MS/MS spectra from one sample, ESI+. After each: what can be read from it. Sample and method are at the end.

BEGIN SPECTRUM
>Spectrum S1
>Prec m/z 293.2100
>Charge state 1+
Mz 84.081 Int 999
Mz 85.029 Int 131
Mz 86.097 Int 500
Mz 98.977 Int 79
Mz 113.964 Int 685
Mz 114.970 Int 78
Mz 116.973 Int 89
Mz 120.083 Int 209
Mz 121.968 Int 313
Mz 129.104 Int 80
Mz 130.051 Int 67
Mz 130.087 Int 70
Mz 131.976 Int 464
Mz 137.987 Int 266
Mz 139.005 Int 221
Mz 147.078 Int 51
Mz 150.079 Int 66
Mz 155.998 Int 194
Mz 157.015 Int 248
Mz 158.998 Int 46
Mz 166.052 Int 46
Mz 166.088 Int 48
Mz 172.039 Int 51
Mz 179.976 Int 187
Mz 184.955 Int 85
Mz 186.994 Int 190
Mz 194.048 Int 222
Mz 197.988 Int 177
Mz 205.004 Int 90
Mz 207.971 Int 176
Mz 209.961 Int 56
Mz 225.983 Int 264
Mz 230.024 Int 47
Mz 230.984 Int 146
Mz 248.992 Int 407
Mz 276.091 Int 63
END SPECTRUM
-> By mass alone: 86.097 C5H12N+, 84.081 C5H10N+. tR 0.5 min.

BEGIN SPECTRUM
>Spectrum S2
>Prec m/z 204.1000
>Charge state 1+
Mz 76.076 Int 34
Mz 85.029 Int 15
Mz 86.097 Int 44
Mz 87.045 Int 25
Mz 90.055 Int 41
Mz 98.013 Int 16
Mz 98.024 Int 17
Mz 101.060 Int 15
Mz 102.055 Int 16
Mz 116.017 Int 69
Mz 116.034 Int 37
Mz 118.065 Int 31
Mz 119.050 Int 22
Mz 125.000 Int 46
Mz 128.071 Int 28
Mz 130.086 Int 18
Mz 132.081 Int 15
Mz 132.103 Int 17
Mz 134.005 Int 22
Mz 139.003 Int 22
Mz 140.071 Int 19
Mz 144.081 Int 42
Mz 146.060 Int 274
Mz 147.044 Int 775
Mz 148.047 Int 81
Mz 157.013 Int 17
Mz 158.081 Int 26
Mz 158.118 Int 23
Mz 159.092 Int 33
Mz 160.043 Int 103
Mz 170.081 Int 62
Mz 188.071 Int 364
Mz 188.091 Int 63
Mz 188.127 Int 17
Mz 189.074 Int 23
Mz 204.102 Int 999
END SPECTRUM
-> By mass alone: 144.081 C10H10N+, 90.055 C3H8NO2+, 86.097 C5H12N+. tR 0.5 min.

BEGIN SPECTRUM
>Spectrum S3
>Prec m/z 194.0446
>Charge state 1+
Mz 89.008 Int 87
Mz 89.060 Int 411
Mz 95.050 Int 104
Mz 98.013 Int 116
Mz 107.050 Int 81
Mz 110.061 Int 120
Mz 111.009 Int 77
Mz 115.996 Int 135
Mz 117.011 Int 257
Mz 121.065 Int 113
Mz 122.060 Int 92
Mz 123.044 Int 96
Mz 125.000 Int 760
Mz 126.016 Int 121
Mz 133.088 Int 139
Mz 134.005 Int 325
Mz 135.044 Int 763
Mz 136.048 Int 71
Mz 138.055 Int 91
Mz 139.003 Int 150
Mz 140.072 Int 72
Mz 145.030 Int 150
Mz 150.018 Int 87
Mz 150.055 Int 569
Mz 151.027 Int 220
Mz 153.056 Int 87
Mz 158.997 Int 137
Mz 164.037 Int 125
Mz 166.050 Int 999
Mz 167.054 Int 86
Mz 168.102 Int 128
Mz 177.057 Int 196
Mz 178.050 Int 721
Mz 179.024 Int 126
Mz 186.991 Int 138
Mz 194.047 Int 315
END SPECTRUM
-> Mass differences fit CO to 166.050, CO2 to 150.055. Assigned ions: 166.050 C8H8NO3+, 150.055 C8H8NO2+, 135.044 C8H7O2+, 123.044 C7H7O2+, 110.061 C6H8NO+, 95.050 C6H7O+. The ion is C9H8NO4+. tR 0.5 min.

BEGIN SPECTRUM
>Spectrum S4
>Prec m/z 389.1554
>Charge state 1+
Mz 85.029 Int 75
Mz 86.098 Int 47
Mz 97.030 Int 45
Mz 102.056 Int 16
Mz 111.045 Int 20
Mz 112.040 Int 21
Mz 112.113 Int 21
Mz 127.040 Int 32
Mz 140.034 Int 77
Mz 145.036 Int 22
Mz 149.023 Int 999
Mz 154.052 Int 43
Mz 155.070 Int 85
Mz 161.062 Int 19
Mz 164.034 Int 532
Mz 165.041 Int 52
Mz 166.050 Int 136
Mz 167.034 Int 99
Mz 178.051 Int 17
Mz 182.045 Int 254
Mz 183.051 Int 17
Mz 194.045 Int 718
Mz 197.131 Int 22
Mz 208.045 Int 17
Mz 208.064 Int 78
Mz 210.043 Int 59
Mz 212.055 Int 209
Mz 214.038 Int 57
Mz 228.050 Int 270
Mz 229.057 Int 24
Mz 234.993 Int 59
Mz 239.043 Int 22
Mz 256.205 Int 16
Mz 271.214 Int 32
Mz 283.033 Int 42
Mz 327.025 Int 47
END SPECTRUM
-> Ranked ion formulas (unconfirmed): C16H25N2O9+ (score 0.50, explains 80%). Assuming C16H25N2O9+: peaks explained: 194.045 C9H8NO4+, 164.034 C8H6NO3+, 149.023 C8H5O3+. tR 0.6 min.

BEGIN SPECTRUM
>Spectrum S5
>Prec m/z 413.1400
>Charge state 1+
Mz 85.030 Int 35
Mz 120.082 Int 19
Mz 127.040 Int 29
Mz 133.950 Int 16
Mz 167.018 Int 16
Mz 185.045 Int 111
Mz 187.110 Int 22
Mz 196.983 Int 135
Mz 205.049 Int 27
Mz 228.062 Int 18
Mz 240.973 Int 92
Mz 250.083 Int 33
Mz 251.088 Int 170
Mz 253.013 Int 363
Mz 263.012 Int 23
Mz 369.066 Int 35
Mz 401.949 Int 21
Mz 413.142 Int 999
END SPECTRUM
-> Mass differences fit C6H10O5 to 251.088. Tentative composition C17H26NaO10+. This scan alone may not settle the call. tR 0.6 min.

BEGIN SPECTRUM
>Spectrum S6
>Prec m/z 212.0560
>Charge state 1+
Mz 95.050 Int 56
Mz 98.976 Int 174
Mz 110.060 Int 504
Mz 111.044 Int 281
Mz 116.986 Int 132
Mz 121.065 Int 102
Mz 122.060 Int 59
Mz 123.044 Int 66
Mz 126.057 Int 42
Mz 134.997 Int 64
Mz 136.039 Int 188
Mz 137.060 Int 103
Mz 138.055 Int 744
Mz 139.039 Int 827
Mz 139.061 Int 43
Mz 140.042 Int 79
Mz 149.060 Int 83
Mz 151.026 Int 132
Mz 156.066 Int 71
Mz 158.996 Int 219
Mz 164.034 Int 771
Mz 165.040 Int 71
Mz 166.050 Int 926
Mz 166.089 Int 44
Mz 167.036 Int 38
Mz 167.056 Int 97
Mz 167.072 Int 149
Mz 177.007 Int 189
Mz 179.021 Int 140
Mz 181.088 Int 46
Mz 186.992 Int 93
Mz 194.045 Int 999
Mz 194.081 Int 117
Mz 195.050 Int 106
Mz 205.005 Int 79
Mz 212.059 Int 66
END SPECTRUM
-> Mass differences fit H2O to 194.045, CH2O2 to 166.050, C2H2O3 to 138.055. Tentative composition C9H10NO5+. This scan alone may not settle the call. tR 0.6 min.

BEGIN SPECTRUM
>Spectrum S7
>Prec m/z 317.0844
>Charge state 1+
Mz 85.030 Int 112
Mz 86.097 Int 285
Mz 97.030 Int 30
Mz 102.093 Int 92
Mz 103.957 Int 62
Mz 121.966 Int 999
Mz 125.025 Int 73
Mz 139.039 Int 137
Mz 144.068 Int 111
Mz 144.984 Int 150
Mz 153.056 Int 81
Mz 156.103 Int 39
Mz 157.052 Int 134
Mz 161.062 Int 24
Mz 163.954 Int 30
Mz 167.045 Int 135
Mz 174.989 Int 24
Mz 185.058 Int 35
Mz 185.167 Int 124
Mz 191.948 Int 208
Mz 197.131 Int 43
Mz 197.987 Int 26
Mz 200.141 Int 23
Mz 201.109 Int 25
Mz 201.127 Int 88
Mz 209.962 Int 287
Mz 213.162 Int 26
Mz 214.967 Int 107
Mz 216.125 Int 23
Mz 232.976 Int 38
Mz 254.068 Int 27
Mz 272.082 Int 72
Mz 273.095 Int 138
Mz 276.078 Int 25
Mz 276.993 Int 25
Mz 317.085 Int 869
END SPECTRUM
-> Mass differences fit CO2 to 273.095. By mass alone: 139.039 C7H7O3+, 86.097 C5H12N+. tR 0.6 min.

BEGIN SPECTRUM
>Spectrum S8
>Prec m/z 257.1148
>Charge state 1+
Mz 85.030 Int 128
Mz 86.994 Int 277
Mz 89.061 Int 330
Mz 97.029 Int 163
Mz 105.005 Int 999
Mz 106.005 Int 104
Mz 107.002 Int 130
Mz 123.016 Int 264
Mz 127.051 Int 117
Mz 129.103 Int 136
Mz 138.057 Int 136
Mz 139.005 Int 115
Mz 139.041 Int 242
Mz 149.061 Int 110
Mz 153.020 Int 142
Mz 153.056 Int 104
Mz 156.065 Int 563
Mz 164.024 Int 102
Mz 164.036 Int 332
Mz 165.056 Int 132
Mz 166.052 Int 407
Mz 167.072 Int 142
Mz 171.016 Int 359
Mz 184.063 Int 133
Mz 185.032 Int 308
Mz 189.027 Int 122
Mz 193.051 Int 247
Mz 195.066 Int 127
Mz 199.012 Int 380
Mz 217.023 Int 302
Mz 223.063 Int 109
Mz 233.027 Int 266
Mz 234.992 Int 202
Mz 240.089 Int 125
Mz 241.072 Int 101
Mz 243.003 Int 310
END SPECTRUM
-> Mass differences fit NH3 to 240.089, C3H9NO2 to 166.052. By mass alone: 129.103 C6H13N2O+. tR 0.7 min.

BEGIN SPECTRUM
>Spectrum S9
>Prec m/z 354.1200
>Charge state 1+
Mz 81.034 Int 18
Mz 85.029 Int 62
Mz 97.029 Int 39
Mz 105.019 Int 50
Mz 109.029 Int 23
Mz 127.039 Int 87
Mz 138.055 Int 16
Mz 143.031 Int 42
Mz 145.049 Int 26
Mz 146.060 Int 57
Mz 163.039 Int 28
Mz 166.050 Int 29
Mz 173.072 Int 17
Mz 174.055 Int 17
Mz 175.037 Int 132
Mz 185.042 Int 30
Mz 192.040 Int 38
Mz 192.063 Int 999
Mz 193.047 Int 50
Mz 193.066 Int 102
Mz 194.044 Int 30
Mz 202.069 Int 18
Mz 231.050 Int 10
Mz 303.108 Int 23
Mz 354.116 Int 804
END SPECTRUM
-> By mass alone: 127.039 C6H7O3+, 85.029 C4H5O2+. tR 0.7 min.

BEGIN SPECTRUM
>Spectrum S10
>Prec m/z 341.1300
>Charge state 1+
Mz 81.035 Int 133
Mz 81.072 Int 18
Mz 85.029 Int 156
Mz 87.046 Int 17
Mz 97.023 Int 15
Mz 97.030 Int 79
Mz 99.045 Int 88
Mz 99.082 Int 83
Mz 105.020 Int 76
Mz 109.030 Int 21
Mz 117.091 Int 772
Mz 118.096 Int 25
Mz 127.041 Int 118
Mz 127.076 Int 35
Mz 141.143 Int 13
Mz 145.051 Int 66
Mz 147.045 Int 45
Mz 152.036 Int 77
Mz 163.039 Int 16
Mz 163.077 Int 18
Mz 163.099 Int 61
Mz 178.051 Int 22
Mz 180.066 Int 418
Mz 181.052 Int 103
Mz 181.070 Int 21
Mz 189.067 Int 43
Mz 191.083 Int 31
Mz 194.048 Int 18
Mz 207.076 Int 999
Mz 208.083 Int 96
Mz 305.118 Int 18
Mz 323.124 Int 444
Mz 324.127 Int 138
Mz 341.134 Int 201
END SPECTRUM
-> By mass alone: 145.051 C7H5N4+, 117.091 C6H13O2+, 85.029 C4H5O2+. tR 1.1 min.

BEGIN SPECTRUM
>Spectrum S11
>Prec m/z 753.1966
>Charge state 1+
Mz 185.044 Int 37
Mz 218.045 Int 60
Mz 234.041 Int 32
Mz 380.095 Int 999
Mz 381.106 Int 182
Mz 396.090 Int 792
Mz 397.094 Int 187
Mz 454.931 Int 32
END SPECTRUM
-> Not annotated. tR 1.2 min.

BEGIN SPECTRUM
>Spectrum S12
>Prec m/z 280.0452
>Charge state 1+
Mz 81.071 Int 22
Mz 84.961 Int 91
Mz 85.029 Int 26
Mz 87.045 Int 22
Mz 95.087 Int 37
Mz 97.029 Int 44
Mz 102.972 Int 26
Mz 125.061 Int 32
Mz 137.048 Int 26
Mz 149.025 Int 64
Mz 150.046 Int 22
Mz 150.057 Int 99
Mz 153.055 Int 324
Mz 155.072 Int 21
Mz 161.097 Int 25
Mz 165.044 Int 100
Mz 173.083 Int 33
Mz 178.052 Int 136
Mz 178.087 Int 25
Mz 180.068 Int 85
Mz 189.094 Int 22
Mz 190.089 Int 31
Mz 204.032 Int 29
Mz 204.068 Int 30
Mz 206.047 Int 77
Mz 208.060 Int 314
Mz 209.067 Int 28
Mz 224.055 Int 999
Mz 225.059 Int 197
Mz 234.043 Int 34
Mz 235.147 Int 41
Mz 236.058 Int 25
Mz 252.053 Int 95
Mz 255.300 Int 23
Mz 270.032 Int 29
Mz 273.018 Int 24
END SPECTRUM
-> Tentative composition C12H10NO7+. This ion alone may not settle the call. tR 1.4 min.

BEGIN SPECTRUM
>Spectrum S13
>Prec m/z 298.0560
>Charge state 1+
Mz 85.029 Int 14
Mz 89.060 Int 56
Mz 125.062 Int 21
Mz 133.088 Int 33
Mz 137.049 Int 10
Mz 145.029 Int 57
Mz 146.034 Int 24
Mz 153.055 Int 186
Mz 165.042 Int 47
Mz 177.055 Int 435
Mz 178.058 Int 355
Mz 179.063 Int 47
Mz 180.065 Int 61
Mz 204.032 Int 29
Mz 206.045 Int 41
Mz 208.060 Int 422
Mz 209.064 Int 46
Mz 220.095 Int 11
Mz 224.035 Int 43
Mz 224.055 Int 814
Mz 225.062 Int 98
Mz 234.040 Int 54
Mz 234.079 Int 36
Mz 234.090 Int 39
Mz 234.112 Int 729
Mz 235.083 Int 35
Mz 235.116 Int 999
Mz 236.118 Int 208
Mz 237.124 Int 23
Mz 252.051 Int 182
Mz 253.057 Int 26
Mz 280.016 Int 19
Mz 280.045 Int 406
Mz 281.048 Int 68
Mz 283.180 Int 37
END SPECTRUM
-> Mass differences fit H2O to 280.045, CH2O2 to 252.051, C2H2O3 to 224.055. Fragments: 280.045 C12H10NO7+, 224.055 C10H10NO5+, 208.060 C10H10NO4+, 177.055 C10H9O3+. Likely formula C12H11NO8 ([M+H]+, ion C12H12NO8+). tR 1.5 min.

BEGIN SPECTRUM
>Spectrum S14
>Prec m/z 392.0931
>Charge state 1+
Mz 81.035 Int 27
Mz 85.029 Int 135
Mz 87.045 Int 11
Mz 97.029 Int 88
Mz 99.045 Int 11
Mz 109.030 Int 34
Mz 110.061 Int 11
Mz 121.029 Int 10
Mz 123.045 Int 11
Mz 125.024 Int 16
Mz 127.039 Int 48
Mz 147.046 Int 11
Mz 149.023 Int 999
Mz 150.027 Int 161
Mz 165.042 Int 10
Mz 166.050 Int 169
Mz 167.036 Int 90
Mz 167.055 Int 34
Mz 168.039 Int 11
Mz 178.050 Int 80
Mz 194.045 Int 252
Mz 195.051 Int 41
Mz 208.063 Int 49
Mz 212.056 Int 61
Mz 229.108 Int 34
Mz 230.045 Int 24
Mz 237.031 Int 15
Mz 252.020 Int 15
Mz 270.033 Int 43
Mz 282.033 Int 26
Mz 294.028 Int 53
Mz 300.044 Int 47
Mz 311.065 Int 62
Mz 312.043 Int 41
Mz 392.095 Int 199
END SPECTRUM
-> Tentative composition C16H19NNaO9+. This ion alone may not settle the call. tR 1.5 min.

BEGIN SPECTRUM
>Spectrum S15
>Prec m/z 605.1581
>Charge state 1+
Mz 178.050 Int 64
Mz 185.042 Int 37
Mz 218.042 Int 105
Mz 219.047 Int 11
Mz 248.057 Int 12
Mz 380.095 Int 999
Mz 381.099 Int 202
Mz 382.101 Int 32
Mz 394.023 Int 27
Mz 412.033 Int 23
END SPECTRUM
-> Tentative composition C22H34KN2O15+. This ion alone may not settle the call. tR 2.0 min.

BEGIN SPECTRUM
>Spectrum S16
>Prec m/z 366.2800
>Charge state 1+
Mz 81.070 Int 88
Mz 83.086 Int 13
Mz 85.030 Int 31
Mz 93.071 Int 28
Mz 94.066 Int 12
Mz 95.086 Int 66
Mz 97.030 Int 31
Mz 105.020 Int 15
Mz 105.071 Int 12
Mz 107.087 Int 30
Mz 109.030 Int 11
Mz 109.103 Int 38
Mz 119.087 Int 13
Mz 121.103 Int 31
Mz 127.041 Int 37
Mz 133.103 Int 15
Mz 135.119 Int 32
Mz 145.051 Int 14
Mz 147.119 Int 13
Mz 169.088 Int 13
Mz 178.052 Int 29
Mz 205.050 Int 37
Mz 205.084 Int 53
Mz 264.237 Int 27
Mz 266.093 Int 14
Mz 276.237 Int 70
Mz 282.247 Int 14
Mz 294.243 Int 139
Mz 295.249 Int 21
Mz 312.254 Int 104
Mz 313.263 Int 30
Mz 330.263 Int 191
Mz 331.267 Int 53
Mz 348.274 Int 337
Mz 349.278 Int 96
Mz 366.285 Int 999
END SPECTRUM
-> By mass alone: 95.086 C7H11+, 81.070 C6H9+. tR 2.1 min.

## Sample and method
Species: Zea mays
MS platform: Q-Exactive
Sample: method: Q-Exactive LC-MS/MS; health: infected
Data set: 3D-Maize I
Accession: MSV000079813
